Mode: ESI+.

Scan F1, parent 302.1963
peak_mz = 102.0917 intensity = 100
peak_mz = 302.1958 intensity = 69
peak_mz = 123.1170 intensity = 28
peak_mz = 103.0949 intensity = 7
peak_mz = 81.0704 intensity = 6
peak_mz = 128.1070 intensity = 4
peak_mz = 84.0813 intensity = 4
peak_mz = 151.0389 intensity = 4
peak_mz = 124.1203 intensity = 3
[M+H]+ of C15H27NO5; best candidate, uncertain: CC1(C)CC(OC(=O)CCC(=O)O)CC(C)(C)N1CCO. It comes off at 0.8 min.
Assigned peaks: 81.0704 = C6H9+ | 102.0917 = C5H12NO+ | 123.1170 = C9H15+ (C6H13NO5 lost) | 128.1070 = C7H14NO+ (C8H14O4 lost) | 302.1958 = C15H28NO5+ precursor
Chance of each structure for C15H27NO5 [M+H]+: CC1(C)CC(OC(=O)CCC(=O)O)CC(C)(C)N1CCO (0.66) | CC1(C)CC(O)CC(C)(C)N1CCOC(=O)CCC(=O)O (0.05) | CCON1C(C)(C)CC(OC(=O)CCC(=O)O)CC1(C)C (0.04) | CC(O)N1C(C)(C)CC(OC(=O)CCC(=O)O)CC1(C)C (0.03) | other (0.22)

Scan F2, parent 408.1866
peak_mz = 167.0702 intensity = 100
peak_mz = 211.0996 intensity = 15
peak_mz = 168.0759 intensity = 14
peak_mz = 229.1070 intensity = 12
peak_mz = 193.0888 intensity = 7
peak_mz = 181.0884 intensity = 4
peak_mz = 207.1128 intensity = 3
[M+NH4]+ of C17H26O10; a weak lead is COc1cc(CC(O)CO)cc(OC)c1OC1OC(CO)C(O)C(O)C1O or something close to it. It comes off at 0.8 min.
Assigned peaks: 167.0702 = C9H11O3+ | 211.0996 = C14H13NO+• | 229.1070 = C11H17O5+ (C6H13NO5 lost)
Chance of each structure for C17H26O10 [M+NH4]+: COc1cc(CC(O)CO)cc(OC)c1OC1OC(CO)C(O)C(O)C1O (0.53) | Todatriol glucoside, COc1cc(CC(O)COC2OC(CO)C(O)C(O)C2O)cc(O)c1OC (0.10) | COc1cc(CC(O)COC2OC(CO)C(O)C(O)C2O)cc(OC)c1O (0.06) | other (0.31)

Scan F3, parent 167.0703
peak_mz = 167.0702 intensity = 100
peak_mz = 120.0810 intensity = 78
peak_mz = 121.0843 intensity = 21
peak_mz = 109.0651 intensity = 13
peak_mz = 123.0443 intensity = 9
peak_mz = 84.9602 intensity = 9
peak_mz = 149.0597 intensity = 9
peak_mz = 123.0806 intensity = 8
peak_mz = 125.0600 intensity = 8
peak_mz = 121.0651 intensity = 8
Precursor loses H2O to 149.0597, C2H2O to 125.0600, CH2O2 to 121.0651. Fragments with one fitting formula: 125.0600 C7H9O2+, 123.0443 C7H7O2+, 121.0651 C8H9O+, 109.0651 C7H9O+. It comes off at 0.8 min.

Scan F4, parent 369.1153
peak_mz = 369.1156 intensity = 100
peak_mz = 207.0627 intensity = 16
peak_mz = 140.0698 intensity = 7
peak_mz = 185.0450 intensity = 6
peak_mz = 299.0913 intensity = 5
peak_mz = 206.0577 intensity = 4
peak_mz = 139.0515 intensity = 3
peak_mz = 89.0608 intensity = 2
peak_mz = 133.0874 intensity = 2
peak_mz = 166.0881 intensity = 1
Ion C15H22NaO9+, likely [M+Na]+ of C15H22O9; structure open. It comes off at 0.8 min.
Assigned peaks: 89.0608 = C4H9O2+ | 185.0450 = C8H9O5+ (C7H13NaO4 lost) | 207.0627 = C9H12NaO4+ (C6H10O5 lost) | 369.1156 = C15H22NaO9+ precursor

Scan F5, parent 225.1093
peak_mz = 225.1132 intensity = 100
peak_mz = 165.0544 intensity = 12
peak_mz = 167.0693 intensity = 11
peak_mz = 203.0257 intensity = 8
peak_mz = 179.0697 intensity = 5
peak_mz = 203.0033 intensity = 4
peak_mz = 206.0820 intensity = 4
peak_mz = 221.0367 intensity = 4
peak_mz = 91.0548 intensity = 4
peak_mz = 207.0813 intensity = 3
Unknown. It comes off at 0.8 min.

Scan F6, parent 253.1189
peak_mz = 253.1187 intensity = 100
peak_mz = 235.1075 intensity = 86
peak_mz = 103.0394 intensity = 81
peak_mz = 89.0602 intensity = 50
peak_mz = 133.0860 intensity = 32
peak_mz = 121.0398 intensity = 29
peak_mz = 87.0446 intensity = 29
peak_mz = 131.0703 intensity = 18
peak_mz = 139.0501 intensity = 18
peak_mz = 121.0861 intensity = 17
Ion formula probably C12H17N2O4+. It comes off at 0.8 min.
Assigned peaks: 87.0446 = C4H7O2+ (C8H10N2O2 lost) | 89.0602 = C4H9O2+ (C8H8N2O2 lost) | 103.0394 = C4H7O3+ (C8H10N2O lost) | 121.0398 = C6H5N2O+ (C6H12O3 lost) | 121.0861 = C5H13O3+ (C7H4N2O lost) | 131.0703 = C6H11O3+ (C6H6N2O lost) | 139.0501 = C6H7N2O2+ (C6H10O2 lost) | 235.1075 = C12H15N2O3+ (H2O lost) | 253.1187 = C12H17N2O4+ precursor

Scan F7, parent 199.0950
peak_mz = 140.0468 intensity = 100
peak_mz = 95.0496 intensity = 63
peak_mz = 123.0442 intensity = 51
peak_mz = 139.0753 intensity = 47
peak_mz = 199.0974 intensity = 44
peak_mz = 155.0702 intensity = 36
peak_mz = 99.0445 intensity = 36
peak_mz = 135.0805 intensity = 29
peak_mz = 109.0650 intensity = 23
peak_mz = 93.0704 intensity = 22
Precursor loses C2H4O2 to 139.0753, CH2O2 + H2O to 135.0805. Fragments with one fitting formula: 109.0650 C7H9O+, 99.0445 C5H7O2+, 95.0496 C6H7O+, 93.0704 C7H9+. It comes off at 0.8 min.

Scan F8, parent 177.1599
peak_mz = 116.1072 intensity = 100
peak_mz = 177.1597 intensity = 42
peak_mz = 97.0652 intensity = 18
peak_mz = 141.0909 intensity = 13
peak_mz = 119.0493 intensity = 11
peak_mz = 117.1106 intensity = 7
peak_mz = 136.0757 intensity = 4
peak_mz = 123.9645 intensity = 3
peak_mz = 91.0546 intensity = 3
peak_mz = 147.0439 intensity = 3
Ion C8H21N2O2+, likely [M+H]+ of C8H20N2O2; structure open. It comes off at 0.9 min.
Assigned peaks: 97.0652 = C6H9O+ (C2H12N2O lost) | 116.1072 = C6H14NO+ (C2H7NO lost) | 177.1597 = C8H21N2O2+ precursor

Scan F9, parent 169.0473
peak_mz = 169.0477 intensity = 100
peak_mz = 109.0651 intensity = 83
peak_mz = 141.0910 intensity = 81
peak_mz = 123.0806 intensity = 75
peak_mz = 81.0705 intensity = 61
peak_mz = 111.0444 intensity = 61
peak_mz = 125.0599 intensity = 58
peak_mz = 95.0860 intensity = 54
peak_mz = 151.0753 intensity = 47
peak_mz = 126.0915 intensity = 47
Ion formula probably C6H10NaO4+. The call may need more than this one scan. Much of the strong signal is not assigned to this ion. It comes off at 0.9 min.

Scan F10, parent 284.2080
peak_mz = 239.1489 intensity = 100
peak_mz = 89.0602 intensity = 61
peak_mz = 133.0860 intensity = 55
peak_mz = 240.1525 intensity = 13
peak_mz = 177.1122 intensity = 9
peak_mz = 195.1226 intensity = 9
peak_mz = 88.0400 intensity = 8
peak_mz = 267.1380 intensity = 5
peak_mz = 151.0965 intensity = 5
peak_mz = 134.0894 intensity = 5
[M+NH4]+ of C12H26O6; best candidate, uncertain: 3,6,9,12,15-Pentaoxaheptadecan-1-ol, CCOCCOCCOCCOCCOCCO. It comes off at 0.9 min.
Assigned peaks: 89.0602 = C4H9O2+ (C8H21NO4 lost) | 151.0965 = C6H15O4+ (C6H15NO2 lost) | 195.1226 = C8H19O5+ (C4H11NO lost) | 239.1489 = C10H23O6+ (C2H7N lost)
Chance of each structure for C12H26O6 [M+NH4]+: 3,6,9,12,15-Pentaoxaheptadecan-1-ol, CCOCCOCCOCCOCCOCCO (0.53) | other (0.47)

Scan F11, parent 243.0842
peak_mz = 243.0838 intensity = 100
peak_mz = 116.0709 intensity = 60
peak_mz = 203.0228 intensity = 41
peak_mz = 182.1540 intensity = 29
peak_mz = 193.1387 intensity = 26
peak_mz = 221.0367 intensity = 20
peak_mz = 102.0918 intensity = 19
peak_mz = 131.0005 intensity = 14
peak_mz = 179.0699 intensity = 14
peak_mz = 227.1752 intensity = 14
Composition C9H16NaO6+; not identified further. Another ion of the same compound would help confirm this. Much of the strong signal is not assigned to this ion. It comes off at 0.9 min.

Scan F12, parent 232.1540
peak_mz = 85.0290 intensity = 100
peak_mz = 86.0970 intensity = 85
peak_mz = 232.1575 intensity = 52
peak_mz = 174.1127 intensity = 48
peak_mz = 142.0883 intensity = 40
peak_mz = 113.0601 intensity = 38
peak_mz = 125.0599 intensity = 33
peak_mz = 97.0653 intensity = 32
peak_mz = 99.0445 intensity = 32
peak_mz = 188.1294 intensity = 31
Tentative formulas, best first: C11H22NO4+, score 0.91. The first would be C11H21NO4 as [M+H]+. If C11H22NO4+: main product ions: 188.1294 C9H18NO3+, 174.1127 C8H16NO3+, 125.0599 C7H9O2+, 113.0601 C6H9O2+, 99.0445 C5H7O2+, 97.0653 C6H9O+, 86.0970 C5H12N+, 85.0290 C4H5O2+. Precursor loses C6H10O4 to 86.0970. It comes off at 0.9 min.

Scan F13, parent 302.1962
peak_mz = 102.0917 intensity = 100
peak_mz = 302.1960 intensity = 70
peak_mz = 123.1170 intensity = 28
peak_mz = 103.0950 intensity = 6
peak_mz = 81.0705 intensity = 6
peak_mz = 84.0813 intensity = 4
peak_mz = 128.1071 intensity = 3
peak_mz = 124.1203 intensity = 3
[M+H]+ of C15H27NO5; best candidate, uncertain: CC1(C)CC(OC(=O)CCC(=O)O)CC(C)(C)N1CCO. It comes off at 0.9 min.
Assigned peaks: 81.0705 = C6H9+ | 102.0917 = C5H12NO+ | 123.1170 = C9H15+ (C6H13NO5 lost) | 302.1960 = C15H28NO5+ precursor
Chance of each structure for C15H27NO5 [M+H]+: CC1(C)CC(OC(=O)CCC(=O)O)CC(C)(C)N1CCO (0.66) | CC1(C)CC(O)CC(C)(C)N1CCOC(=O)CCC(=O)O (0.05) | CCON1C(C)(C)CC(OC(=O)CCC(=O)O)CC1(C)C (0.04) | CC(O)N1C(C)(C)CC(OC(=O)CCC(=O)O)CC1(C)C (0.03) | other (0.22)

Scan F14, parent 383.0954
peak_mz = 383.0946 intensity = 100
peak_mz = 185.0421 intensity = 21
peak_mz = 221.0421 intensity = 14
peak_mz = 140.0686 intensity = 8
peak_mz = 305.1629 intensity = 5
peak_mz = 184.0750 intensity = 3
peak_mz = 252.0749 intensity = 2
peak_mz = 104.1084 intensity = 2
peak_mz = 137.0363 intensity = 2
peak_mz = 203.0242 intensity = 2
Likely COc1cc(C(=O)OC2OC(CO)C(O)C(O)C2O)cc(O)c1OC or a close isomer (C15H20O10, [M+Na]+). It comes off at 0.9 min.
Assigned peaks: 185.0421 = C6H10NaO5+ (C9H10O5 lost) | 221.0421 = C9H10NaO5+ (C6H10O5 lost) | 383.0946 = C15H20NaO10+ precursor
Chance of each structure for C15H20O10 [M+Na]+: Benzoic acid + 1O, 2MeO, O-Hex, COc1cc(C(=O)OC2OC(CO)C(O)C(O)C2O)cc(OC)c1O (0.11) | Glucosyringic acid, COc1cc(C(=O)O)cc(OC)c1OC1OC(CO)C(O)C(O)C1O (0.10) | COc1cc(C(=O)OC2OC(CO)C(O)C(O)C2O)cc(O)c1OC (0.06) | other (0.73)

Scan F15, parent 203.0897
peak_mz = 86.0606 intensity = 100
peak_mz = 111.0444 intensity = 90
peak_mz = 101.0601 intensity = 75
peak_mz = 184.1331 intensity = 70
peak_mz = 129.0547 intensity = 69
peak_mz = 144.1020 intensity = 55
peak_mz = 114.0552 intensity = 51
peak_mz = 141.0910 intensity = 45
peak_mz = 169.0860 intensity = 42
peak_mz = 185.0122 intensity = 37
Fragments with one fitting formula: 86.0606 C4H8NO+. It comes off at 0.9 min.

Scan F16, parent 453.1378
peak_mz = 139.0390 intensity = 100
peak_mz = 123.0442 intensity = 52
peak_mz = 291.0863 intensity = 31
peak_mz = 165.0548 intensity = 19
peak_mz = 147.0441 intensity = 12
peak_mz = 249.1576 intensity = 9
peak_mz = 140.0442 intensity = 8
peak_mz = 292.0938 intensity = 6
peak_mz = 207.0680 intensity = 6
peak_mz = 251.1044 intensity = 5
[M+H]+ of C21H24O11; a weak lead is Catechin 7-O-glucopyranoside, OCC1OC(Oc2cc(O)c3c(c2)OC(c2ccc(O)c(O)c2)C(O)C3)C(O)C(O)C1O or something close to it. It comes off at 0.9 min.
Assigned peaks: 123.0442 = C7H7O2+ | 139.0390 = C7H7O3+ | 147.0441 = C9H7O2+ | 165.0548 = C9H9O3+ | 291.0863 = C15H15O6+ (C6H10O5 lost)
Chance of each structure for C21H24O11 [M+H]+: Catechin 7-O-glucopyranoside, OCC1OC(Oc2cc(O)c3c(c2)OC(c2ccc(O)c(O)c2)C(O)C3)C(O)C(O)C1O (0.50) | Catechin-5-O-glucoside, OCC1OC(Oc2cc(O)cc3c2CC(O)C(c2ccc(O)c(O)c2)O3)C(O)C(O)C1O (0.17) | Catechin 4'-O-glucopyranoside, OCC1OC(Oc2ccc(C3Oc4cc(O)cc(O)c4CC3O)cc2O)C(O)C(O)C1O (0.07) | Catechin 3'-glucoside, OCC1OC(Oc2cc(C3Oc4cc(O)cc(O)c4CC3O)ccc2O)C(O)C(O)C1O (0.05) | other (0.21)

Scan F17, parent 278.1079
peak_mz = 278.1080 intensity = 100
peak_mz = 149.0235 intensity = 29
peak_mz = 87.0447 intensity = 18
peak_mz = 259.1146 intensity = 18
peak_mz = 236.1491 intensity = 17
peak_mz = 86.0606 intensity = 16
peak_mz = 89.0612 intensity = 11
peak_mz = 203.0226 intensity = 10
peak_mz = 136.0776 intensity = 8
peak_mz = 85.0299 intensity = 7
Fragments with one fitting formula: 87.0447 C4H7O2+, 86.0606 C4H8NO+. It comes off at 0.9 min.

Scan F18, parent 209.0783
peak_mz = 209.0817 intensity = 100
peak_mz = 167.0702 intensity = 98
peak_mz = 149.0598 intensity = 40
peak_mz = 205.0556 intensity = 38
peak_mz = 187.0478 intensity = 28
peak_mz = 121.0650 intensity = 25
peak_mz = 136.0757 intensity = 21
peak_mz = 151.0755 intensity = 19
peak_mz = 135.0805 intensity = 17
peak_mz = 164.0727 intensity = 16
No annotation. It comes off at 0.9 min.

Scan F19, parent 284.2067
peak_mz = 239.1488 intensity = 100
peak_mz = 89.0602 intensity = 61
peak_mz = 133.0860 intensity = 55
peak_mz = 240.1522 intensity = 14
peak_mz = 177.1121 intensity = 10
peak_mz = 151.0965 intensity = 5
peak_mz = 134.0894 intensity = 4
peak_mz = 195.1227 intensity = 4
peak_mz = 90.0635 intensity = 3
[M+NH4]+ of C12H26O6; best candidate, uncertain: 3,6,9,12,15-Pentaoxaheptadecan-1-ol, CCOCCOCCOCCOCCOCCO. It comes off at 1.0 min.
Assigned peaks: 89.0602 = C4H9O2+ (C8H21NO4 lost) | 151.0965 = C6H15O4+ (C6H15NO2 lost) | 195.1227 = C8H19O5+ (C4H11NO lost) | 239.1488 = C10H23O6+ (C2H7N lost)
Chance of each structure for C12H26O6 [M+NH4]+: 3,6,9,12,15-Pentaoxaheptadecan-1-ol, CCOCCOCCOCCOCCOCCO (0.55) | other (0.45)

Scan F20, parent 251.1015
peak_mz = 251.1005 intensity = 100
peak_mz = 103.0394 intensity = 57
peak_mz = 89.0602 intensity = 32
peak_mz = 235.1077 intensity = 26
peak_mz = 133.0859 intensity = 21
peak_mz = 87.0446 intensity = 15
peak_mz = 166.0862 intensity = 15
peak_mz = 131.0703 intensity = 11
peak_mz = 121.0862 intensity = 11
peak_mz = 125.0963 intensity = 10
Ion C10H16N2NaO4+, likely [M+Na]+ of C10H16N2O4; structure open. It comes off at 1.0 min.
Assigned peaks: 87.0446 = C4H7O2+ (C6H9N2NaO2 lost) | 89.0602 = C4H9O2+ (C6H7N2NaO2 lost) | 103.0394 = C4H7O3+ (C6H9N2NaO lost) | 121.0862 = C5H13O3+ (C5H3N2NaO lost) | 125.0963 = C8H13O+ (C2H3N2NaO3 lost) | 131.0703 = C6H11O3+ (C4H5N2NaO lost) | 166.0862 = C9H12NO2+ (CH4NNaO2 lost) | 251.1005 = C10H16N2NaO4+ precursor
Chance of each structure for C10H16N2O4 [M+Na]+: 3-(3,6-dioxo-5-propan-2-ylpiperazin-2-yl)propanoic acid, CC(C)C1NC(=O)C(CCC(=O)O)NC1=O (0.37) | other (0.63)

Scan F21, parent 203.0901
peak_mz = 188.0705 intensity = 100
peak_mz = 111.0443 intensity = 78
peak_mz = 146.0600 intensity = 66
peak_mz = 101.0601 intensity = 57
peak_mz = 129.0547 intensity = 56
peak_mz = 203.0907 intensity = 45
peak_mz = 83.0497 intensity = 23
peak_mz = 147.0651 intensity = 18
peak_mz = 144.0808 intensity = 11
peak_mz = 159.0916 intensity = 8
Ion formula probably C9H15O5+. It comes off at 1.0 min.
Assigned peaks: 83.0497 = C5H7O+ (C4H8O4 lost) | 101.0601 = C5H9O2+ (C4H6O3 lost) | 111.0443 = C6H7O2+ (C3H8O3 lost) | 129.0547 = C6H9O3+ (C3H6O2 lost) | 203.0907 = C9H15O5+ precursor

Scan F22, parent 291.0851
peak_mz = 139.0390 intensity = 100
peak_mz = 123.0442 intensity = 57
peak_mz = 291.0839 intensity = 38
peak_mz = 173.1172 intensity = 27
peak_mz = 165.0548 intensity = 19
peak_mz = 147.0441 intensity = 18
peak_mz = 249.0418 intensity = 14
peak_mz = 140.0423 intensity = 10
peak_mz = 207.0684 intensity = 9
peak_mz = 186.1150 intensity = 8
Ion formula probably C15H15O6+. This scan alone may not settle the call. It comes off at 1.0 min.
Assigned peaks: 123.0442 = C7H7O2+ (C8H8O4 lost) | 139.0390 = C7H7O3+ (C8H8O3 lost) | 147.0441 = C9H7O2+ (C6H8O4 lost) | 165.0548 = C9H9O3+ (C6H6O3 lost) | 291.0839 = C15H15O6+ precursor
Chance of each structure for C15H14O6 [M+H]+: epicatechin, Oc1cc(O)c2c(c1)OC(c1ccc(O)c(O)c1)C(O)C2 (0.15) | other (0.85)

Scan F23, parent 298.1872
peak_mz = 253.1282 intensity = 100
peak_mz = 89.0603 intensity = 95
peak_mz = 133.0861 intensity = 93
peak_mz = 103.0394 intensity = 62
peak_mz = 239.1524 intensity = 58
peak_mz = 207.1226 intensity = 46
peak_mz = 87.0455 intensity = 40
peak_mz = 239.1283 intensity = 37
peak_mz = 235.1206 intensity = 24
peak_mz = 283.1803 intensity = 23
Ion C12H28NO7+, likely [M+NH4]+ of C12H24O7; structure open. This scan alone may not settle the call. It comes off at 1.0 min.
Assigned peaks: 89.0603 = C4H9O2+ | 103.0394 = C4H7O3+ (C8H21NO4 lost) | 207.1226 = C9H19O5+ (C3H9NO2 lost) | 253.1282 = C10H21O7+ (C2H7N lost)
Chance of each structure for C12H24O7 [M+NH4]+: CCOC(=O)COCCOCCOCCOCCO (0.39) | other (0.61)

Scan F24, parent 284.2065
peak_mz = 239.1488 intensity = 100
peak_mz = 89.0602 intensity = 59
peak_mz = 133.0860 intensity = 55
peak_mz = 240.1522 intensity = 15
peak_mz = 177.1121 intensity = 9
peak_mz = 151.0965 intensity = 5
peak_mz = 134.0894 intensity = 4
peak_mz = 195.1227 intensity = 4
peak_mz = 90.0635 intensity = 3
[M+NH4]+ of C12H26O6; best candidate, uncertain: 3,6,9,12,15-Pentaoxaheptadecan-1-ol, CCOCCOCCOCCOCCOCCO. It comes off at 1.1 min.
Assigned peaks: 89.0602 = C4H9O2+ (C8H21NO4 lost) | 151.0965 = C6H15O4+ (C6H15NO2 lost) | 239.1488 = C10H23O6+ (C2H7N lost)
Chance of each structure for C12H26O6 [M+NH4]+: 3,6,9,12,15-Pentaoxaheptadecan-1-ol, CCOCCOCCOCCOCCOCCO (0.55) | other (0.45)

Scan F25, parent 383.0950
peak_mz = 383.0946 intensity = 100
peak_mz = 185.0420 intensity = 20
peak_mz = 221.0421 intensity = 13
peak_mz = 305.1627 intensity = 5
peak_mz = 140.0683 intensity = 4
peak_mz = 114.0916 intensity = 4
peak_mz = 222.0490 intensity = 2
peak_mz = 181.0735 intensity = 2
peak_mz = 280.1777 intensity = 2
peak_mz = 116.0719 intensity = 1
Ion C15H20NaO10+, likely [M+Na]+ of C15H20O10; structure open. This scan alone may not settle the call. It comes off at 1.1 min.
Assigned peaks: 185.0420 = C6H10NaO5+ (C9H10O5 lost) | 221.0421 = C9H10NaO5+ (C6H10O5 lost) | 383.0946 = C15H20NaO10+ precursor

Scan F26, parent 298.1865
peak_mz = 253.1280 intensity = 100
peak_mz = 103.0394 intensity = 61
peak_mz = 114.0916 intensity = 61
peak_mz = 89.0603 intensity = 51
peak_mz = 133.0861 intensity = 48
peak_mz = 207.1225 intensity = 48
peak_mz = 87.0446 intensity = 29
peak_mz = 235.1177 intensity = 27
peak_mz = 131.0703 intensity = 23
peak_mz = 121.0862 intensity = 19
Composition C12H28NO7+; not identified further. This scan alone may not settle the call. It comes off at 1.1 min.
Assigned peaks: 87.0446 = C4H7O2+ | 89.0603 = C4H9O2+ | 103.0394 = C4H7O3+ (C8H21NO4 lost) | 121.0862 = C5H13O3+ (C7H15NO4 lost) | 131.0703 = C6H11O3+ (C6H17NO4 lost) | 207.1225 = C9H19O5+ (C3H9NO2 lost) | 235.1177 = C10H19O6+ (C2H9NO lost) | 253.1280 = C10H21O7+ (C2H7N lost)

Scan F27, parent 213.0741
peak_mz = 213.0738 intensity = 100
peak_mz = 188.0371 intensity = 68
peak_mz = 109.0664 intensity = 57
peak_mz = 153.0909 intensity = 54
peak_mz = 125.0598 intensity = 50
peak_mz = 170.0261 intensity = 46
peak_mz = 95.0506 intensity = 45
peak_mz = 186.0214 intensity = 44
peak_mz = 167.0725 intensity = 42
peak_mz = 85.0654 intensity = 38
Ion formula probably C8H14NaO5+. The call may need more than this one scan. It comes off at 1.1 min.

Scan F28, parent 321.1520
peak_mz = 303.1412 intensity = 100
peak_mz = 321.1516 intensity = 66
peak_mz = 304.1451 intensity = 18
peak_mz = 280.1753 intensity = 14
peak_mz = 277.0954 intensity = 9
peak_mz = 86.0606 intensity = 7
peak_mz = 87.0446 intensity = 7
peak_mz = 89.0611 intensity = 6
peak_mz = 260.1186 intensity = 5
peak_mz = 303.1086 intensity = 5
Tentative formulas, best first: C18H25O3S+, score 0.09. Precursor loses H2O to 303.1412. Fragments with one fitting formula: 87.0446 C4H7O2+, 86.0606 C4H8NO+. It comes off at 1.1 min.

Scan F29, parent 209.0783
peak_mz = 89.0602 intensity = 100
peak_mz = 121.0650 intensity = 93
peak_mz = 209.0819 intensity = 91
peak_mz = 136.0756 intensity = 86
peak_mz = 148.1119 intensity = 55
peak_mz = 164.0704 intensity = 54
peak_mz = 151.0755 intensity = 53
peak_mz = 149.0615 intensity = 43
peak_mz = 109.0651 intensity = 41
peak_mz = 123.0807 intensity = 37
Fragments with one fitting formula: 109.0651 C7H9O+, 89.0602 C4H9O2+. It comes off at 1.1 min.

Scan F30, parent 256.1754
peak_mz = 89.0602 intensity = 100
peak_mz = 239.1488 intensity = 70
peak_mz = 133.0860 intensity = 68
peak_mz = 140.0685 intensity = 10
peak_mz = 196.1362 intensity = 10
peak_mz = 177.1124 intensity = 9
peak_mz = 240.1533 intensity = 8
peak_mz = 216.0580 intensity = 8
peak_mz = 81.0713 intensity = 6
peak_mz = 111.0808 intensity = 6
Likely pentaethylene glycol, OCCOCCOCCOCCOCCO (C10H22O6, [M+NH4]+). It comes off at 1.1 min.
Assigned peaks: 89.0602 = C4H9O2+ (*CCOCCO) | 111.0808 = C7H11O+ (C3H15NO5 lost) | 177.1124 = C8H17O4+ (*CCOCCOCCOCCO) | 239.1488 = C10H23O6+ (NH3 lost)
Chance of each structure for C10H22O6 [M+NH4]+: pentaethylene glycol, OCCOCCOCCOCCOCCO (0.79) | other (0.21)

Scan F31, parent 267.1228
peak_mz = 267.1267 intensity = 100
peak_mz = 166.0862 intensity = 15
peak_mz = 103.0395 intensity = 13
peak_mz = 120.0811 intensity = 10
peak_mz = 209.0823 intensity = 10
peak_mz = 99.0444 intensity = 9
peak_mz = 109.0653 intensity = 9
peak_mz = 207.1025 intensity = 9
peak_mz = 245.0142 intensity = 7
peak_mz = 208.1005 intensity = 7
Precursor loses C2H4O2 to 207.1025. Fragments with one fitting formula: 120.0811 C8H10N+, 109.0653 C7H9O+, 103.0395 C4H7O3+, 99.0444 C5H7O2+. It comes off at 1.2 min.

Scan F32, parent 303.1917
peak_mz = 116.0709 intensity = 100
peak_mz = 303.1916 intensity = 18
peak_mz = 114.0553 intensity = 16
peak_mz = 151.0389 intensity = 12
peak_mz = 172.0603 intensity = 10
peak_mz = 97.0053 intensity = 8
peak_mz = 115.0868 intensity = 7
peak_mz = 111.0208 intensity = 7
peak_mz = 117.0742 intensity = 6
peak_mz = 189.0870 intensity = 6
Ion C14H27N2O5+, likely [M+H]+ of C14H26N2O5; structure open. This scan alone may not settle the call. It comes off at 1.2 min.
Assigned peaks: 114.0553 = C5H8NO2+ (C9H19NO3 lost) | 115.0868 = C5H11N2O+ (C9H16O4 lost) | 116.0709 = C5H10NO2+ (C9H17NO3 lost) | 151.0389 = C8H7O3+ (C6H20N2O2 lost) | 172.0603 = C7H10NO4+ (C7H17NO lost) | 189.0870 = C7H13N2O4+ (C7H14O lost) | 303.1916 = C14H27N2O5+ precursor
Chance of each structure for C14H26N2O5 [M+H]+: 9-[[(1S)-4-amino-1-carboxybutyl]amino]-9-oxononanoic acid, NCCCC(NC(=O)CCCCCCCC(=O)O)C(=O)O (0.23) | other (0.77)

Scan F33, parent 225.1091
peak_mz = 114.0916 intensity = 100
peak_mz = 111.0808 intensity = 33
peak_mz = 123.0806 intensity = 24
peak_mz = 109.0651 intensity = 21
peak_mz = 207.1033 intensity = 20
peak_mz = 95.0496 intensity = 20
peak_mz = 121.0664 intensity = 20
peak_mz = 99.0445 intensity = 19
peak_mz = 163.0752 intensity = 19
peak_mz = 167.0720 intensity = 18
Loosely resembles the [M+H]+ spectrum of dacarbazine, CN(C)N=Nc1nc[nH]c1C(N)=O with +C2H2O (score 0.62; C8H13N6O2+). Fragments with one fitting formula: 111.0808 C7H11O+, 99.0445 C5H7O2+. It comes off at 1.2 min.

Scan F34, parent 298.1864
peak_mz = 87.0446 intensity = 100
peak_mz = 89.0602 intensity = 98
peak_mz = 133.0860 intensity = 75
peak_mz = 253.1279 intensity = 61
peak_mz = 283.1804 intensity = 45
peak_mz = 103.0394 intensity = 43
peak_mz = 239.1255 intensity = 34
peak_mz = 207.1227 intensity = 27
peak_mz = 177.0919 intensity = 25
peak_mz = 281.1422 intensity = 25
Ion C12H28NO7+, likely [M+NH4]+ of C12H24O7; structure open. It comes off at 1.2 min.
Assigned peaks: 87.0446 = C4H7O2+ | 89.0602 = C4H9O2+ | 103.0394 = C4H7O3+ (C8H21NO4 lost) | 207.1227 = C9H19O5+ (C3H9NO2 lost) | 253.1279 = C10H21O7+ (C2H7N lost)

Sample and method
Sample origin: Homo sapiens
Instrument: Q Exactive
Preparation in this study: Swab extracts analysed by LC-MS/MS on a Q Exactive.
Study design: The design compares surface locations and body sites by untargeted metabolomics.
Material: skin swab
Title: MS Human habitat Group 3
MassIVE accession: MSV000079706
